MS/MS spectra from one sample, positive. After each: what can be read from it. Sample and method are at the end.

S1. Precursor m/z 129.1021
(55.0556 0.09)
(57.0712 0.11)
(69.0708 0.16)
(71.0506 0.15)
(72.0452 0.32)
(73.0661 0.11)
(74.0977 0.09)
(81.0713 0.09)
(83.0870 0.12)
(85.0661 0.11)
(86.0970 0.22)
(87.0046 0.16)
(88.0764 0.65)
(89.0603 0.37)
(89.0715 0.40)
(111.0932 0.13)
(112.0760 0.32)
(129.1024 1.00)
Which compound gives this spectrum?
Composition C6H13N2O+; not identified further. A better scan would help confirm this. RT 0.9 min.
Annotated peaks: m/z 129.1024 C6H13N2O+ (precursor); m/z 112.0760 C6H10NO+; m/z 89.0715 C3H9N2O+; m/z 88.0764 C4H10NO+; m/z 86.0970 C5H12N+; m/z 72.0452 C3H6NO+; m/z 69.0708 C5H9+

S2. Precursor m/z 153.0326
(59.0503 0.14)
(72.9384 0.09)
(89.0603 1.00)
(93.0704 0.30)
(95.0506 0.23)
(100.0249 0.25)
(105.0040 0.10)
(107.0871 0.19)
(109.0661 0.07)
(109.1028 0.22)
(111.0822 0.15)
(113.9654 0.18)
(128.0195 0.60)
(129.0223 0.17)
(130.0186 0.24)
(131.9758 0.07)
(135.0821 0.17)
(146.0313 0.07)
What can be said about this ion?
Small ions: 89.0603 C4H9O2+. Commonly read as 89.0603 (polyethylene glycol unit), though other structures fit. RT 1.3 min.

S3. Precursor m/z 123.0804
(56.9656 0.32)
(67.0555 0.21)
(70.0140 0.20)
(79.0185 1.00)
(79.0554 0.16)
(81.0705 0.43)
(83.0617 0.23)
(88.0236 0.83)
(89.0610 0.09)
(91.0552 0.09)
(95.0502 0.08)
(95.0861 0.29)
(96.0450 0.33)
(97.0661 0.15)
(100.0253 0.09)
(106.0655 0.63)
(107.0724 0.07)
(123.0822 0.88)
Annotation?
C8H11O+; most likely C8H10O as [M+H]+. No structure assigned. RT 0.7 min.

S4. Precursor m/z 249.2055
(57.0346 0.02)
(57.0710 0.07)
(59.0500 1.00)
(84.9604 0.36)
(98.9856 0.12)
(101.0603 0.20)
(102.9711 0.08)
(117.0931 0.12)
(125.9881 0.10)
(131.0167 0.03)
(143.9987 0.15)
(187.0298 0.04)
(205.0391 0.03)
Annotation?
C13H29O4+; most likely C13H28O4 as [M+H]+. No structure assigned. Class: Organooxygen compounds. RT 4.3 min.
Ranked candidates for C13H28O4 [M+H]+: 3-[3-(3-butoxypropoxy)propoxy]propan-1-ol, CCCCOCCCOCCCOCCCO: 0.08; Tri(propylene glycol) butyl ether, CCCCOCC(C)OCC(C)OCC(C)O: 0.05; Tripropylene glycol butyl ether, CCCCOC(CC)OC(C)COC(O)CC: 0.04; 2-[2-(2-butoxypropoxy)propoxy]propan-1-ol, CCCCOC(C)COC(C)COC(C)CO: 0.03; not listed: 0.80
Annotated peaks: m/z 101.0603 C5H9O2+; m/z 59.0500 C3H7O+; m/z 57.0710 C4H9+

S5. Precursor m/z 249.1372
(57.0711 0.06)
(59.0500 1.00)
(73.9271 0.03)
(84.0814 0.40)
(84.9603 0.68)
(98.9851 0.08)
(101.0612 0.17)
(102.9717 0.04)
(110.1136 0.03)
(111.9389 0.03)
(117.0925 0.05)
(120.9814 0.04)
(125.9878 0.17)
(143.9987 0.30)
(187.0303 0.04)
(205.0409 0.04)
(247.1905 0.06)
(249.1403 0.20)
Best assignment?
Small ions: 84.0814 C5H10N+, 59.0500 C3H7O+. Commonly read as 84.0814 (lysine or pipecolate immonium), though other structures fit. RT 5.7 min.

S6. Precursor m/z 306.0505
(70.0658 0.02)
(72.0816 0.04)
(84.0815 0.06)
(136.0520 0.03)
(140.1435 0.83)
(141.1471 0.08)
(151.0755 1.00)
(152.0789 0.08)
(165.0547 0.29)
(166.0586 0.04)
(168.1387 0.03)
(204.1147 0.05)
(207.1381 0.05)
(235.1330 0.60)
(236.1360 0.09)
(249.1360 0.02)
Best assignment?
Small ions: 84.0815 C5H10N+. RT 5.7 min.

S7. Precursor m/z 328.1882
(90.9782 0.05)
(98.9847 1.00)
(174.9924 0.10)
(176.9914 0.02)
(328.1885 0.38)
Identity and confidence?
Tentatively 1-(3,4-dimethoxyphenyl)-2-pyrrolidin-1-ylhexan-1-one, CCCCC(C(=O)c1ccc(OC)c(OC)c1)N1CCCC1 (C18H27NO3, [M+Na]+). Another ion of the same compound would help confirm this. RT 5.7 min.

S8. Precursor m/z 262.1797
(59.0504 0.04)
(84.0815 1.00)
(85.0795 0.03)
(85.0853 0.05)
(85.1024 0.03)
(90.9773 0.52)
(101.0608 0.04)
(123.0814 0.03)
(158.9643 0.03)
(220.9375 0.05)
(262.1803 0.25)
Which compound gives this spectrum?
C16H24NO2+; most likely C16H23NO2 as [M+H]+. No structure assigned. RT 6.4 min.
Annotated peaks: m/z 262.1803 C16H24NO2+ (precursor); m/z 101.0608 C5H9O2+; m/z 84.0815 C5H10N+

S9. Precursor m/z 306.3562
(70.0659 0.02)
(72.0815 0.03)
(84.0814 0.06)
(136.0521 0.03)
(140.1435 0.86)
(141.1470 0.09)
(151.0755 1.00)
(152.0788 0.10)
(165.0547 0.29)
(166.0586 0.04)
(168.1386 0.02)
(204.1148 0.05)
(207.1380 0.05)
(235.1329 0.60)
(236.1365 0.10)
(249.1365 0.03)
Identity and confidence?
Small ions: 84.0814 C5H10N+. RT 5.7 min.

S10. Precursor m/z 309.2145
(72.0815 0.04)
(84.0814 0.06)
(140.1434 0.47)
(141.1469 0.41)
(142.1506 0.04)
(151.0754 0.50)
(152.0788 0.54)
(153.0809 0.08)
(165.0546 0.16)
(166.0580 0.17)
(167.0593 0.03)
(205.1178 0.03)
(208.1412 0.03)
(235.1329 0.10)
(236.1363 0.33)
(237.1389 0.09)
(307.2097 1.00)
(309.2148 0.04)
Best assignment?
Small ions: 140.1434 C9H18N+, 84.0814 C5H10N+. RT 5.7 min.

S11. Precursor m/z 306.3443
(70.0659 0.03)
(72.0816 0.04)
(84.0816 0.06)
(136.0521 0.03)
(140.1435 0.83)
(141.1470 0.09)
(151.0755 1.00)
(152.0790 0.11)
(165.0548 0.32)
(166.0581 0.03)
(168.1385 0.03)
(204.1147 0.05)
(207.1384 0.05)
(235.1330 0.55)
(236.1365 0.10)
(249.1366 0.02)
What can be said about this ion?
Small ions: 84.0816 C5H10N+. RT 5.7 min.

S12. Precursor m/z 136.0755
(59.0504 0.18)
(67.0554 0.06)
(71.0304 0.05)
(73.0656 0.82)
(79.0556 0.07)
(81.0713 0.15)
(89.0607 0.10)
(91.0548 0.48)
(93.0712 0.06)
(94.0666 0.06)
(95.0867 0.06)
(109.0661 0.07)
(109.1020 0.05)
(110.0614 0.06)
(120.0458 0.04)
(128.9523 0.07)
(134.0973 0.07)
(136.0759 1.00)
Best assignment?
Ion formula probably C8H10NO+. This spectrum alone may not be enough to confirm it. RT 0.7 min.

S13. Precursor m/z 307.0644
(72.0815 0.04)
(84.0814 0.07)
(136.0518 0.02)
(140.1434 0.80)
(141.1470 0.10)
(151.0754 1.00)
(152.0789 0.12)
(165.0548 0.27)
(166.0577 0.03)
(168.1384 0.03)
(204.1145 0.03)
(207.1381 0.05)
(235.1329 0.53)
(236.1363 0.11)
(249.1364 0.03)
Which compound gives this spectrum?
Small ions: 84.0814 C5H10N+. RT 5.7 min.

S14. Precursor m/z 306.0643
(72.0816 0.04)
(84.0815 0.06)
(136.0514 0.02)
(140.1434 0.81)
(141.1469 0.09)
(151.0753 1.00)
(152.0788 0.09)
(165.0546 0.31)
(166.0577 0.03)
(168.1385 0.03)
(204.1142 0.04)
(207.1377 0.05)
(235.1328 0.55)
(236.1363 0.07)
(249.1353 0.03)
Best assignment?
Small ions: 84.0815 C5H10N+. RT 5.7 min.

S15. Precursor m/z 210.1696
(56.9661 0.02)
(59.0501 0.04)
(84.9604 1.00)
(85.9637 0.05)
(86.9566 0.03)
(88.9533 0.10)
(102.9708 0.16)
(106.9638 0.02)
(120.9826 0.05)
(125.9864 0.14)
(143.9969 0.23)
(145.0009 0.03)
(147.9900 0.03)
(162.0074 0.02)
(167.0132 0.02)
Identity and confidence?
Ion formula probably C9H24NO4+. This spectrum alone may not be enough to confirm it. Much of the strong signal is not assigned to this ion. RT 6.5 min.

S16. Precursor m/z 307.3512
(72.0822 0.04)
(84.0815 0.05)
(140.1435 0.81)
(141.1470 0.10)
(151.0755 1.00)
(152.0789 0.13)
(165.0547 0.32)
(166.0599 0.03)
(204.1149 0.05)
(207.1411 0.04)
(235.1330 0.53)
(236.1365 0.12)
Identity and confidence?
Small ions: 84.0815 C5H10N+. RT 5.7 min.

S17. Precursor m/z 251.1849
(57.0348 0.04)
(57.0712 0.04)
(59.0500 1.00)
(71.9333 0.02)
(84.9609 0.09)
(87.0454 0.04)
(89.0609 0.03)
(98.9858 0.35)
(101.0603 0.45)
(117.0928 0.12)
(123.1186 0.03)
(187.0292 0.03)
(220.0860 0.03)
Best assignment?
Ion formula probably C12H27O5+. This spectrum alone may not be enough to confirm it. RT 2.9 min.
Ranked candidates for C12H26O5 [M+H]+: Tetrapropylene glycol, CC(O)COC(C)COC(C)COC(C)CO: 0.06; 3-[3-[3-(3-hydroxypropoxy)propoxy]propoxy]propan-1-ol, OCCCOCCCOCCCOCCCO: 0.05; CC(O)COCC(C)OC(C)COCC(C)O: 0.03; not listed: 0.86
Annotated peaks: m/z 101.0603 C5H9O2+; m/z 59.0500 C3H7O+

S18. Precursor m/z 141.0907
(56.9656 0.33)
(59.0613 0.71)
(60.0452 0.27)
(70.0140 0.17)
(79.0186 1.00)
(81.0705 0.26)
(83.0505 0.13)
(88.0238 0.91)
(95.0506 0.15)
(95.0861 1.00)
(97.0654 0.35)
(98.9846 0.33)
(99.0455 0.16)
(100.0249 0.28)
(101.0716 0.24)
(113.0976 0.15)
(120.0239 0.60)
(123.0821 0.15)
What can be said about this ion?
Precursor loses CH2O2 to 95.0861, C2H4O2 to 81.0705. Small ions: 101.0716 C4H9N2O+, 97.0654 C6H9O+, 95.0861 C7H11+, 81.0705 C6H9+. RT 1.8 min.

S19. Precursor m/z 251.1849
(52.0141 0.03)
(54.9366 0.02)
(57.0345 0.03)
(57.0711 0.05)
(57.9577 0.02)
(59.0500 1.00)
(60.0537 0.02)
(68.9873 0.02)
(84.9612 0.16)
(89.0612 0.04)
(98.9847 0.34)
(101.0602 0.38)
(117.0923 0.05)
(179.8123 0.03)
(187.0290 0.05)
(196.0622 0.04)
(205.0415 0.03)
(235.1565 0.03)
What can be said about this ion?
Ion formula probably C12H27O5+. This spectrum alone may not be enough to confirm it. RT 4.7 min.
Annotated peaks: m/z 101.0602 C5H9O2+; m/z 59.0500 C3H7O+

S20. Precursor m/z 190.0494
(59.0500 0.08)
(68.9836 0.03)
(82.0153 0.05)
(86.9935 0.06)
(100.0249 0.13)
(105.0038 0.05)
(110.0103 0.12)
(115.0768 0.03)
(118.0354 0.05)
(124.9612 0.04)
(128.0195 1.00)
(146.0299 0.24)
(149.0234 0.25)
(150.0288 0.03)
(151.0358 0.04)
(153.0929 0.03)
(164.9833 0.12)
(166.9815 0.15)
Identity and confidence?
Ion formula probably C10H8NO3+. This spectrum alone may not be enough to confirm it. Much of the strong signal is not assigned to this ion. RT 1.3 min.

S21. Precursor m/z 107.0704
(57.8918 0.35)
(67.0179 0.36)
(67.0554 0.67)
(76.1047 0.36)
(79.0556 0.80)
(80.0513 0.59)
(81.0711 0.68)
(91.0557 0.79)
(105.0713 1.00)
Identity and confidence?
Ion formula probably C4H11O3+. A better scan would help confirm this. Much of the strong signal is not assigned to this ion. RT 3.1 min.

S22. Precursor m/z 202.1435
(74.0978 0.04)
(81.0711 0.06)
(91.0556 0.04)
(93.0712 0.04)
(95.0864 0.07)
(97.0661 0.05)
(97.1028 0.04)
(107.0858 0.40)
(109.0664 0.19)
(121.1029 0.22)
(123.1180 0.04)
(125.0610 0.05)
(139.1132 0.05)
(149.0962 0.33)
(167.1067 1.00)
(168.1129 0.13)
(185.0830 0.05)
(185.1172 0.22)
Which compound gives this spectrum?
C10H20NO3+; most likely C10H16O3 as [M+NH4]+. No structure assigned. A better scan would help confirm this. RT 1.9 min.
Ranked candidates for C10H16O3 [M+NH4]+: CC(=O)CCCCC1CCC(=O)O1 (in silico): 0.10; CC(=O)CCC1CC(=O)OC1(C)C: 0.03; not listed: 0.87
Annotated peaks: m/z 185.1172 C10H17O3+; m/z 167.1067 C10H15O2+; m/z 149.0962 C10H13O+; m/z 125.0610 C7H9O2+; m/z 107.0858 C8H11+; m/z 95.0864 C7H11+

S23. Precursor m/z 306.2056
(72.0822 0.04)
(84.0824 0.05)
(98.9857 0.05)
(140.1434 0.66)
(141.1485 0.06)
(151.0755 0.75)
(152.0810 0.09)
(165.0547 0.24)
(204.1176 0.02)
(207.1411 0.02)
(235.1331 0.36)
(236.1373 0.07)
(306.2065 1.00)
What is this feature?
Tentatively 1-(3,4-dimethoxyphenyl)-2-pyrrolidin-1-ylhexan-1-one, CCCCC(C(=O)c1ccc(OC)c(OC)c1)N1CCCC1 (C18H27NO3, [M+H]+). RT 6.3 min.
Ranked candidates for C18H27NO3 [M+H]+: 1-(3,4-dimethoxyphenyl)-2-pyrrolidin-1-ylhexan-1-one, CCCCC(C(=O)c1ccc(OC)c(OC)c1)N1CCCC1: 0.65; COc1ccc(C(=O)C(CC(C)C)N2CCCC2)cc1OC (in silico): 0.03; not listed: 0.32
Annotated peaks: m/z 306.2065 C18H28NO3+ (precursor); m/z 235.1331 C14H19O3+; m/z 165.0547 C9H9O3+; m/z 151.0755 C9H11O2+; m/z 140.1434 C9H18N+

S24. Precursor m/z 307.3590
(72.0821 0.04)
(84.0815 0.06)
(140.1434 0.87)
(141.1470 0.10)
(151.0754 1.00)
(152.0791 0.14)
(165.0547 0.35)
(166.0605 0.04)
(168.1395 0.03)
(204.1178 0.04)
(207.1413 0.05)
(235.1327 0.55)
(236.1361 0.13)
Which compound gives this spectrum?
Small ions: 84.0815 C5H10N+. RT 5.7 min.

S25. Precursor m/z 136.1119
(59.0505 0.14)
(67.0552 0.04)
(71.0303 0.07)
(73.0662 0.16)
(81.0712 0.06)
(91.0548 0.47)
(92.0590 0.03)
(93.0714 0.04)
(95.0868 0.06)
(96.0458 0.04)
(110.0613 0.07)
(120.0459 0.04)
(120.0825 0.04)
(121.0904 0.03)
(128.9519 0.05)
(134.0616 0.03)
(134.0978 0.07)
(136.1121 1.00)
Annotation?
Ion formula probably C9H14N+. This spectrum alone may not be enough to confirm it. RT 3.7 min.

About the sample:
Source given for the study: Law enforcement seizures, Powder
Preparation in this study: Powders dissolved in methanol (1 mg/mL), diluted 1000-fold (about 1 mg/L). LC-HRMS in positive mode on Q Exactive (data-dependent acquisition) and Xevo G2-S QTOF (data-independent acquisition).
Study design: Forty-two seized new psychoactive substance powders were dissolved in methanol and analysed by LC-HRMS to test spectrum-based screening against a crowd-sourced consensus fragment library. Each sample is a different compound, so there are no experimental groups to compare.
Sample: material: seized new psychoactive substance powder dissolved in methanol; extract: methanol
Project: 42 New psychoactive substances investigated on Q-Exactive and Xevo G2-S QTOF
